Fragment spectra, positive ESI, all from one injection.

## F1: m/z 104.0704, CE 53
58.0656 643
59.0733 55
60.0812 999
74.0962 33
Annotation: C4H10NO2+; most likely C4H9NO2 as [M+H]+. No structure assigned. The spectrum may be mixed. It comes off at 1972 s.
Annotated peaks: m/z 58.0656 C3H8N+; m/z 60.0812 C3H10N+

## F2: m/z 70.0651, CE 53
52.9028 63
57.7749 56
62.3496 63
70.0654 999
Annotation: Tentative composition C4H8N+. Possibly formed in the source. It comes off at 1976 s.

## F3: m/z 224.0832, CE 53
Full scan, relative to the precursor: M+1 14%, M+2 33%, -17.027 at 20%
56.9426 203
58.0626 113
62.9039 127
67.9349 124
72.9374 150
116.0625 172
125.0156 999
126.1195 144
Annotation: Tentative composition C12H15ClNO+. It comes off at 1979 s.
Annotated peaks: m/z 116.0625 C9H8+•; m/z 125.0156 C7H6Cl+

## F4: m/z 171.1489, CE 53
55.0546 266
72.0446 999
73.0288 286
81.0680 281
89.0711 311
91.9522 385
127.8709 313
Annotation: C9H19N2O+; most likely C9H18N2O as [M+H]+. No structure assigned. Class: Organic carbonic acids and derivatives. It comes off at 1979 s.
Structure candidates for C9H18N2O [M+H]+, most likely first: 3-Cyclohexyl-1,1-dimethylurea, CN(C)C(=O)NC1CCCCC1: 26%; N,N,4,4,6-pentamethyl-5,6-dihydro-1,3-oxazin-2-amine, CC1CC(C)(C)N=C(N(C)C)O1: 3%; not listed: 71%
Annotated peaks: m/z 55.0546 C4H7+; m/z 72.0446 C3H6NO+; m/z 89.0711 C3H9N2O+

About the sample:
Organism or sample type: Rattus norvegicus
Acquired on: Thermo Q Exactive Orbitrap
Time: 3 weeks treatment
Treatment: fluoxetine
Health: control (group housed)
Dose: 15 mg/kg/day
Material: serum
Sample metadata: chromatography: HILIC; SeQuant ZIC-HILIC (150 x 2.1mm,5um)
Project: Potential serum metabolite markers and predictive features of depressive-like behavior and effective fluoxetine treatment in chronically socially isolated rats
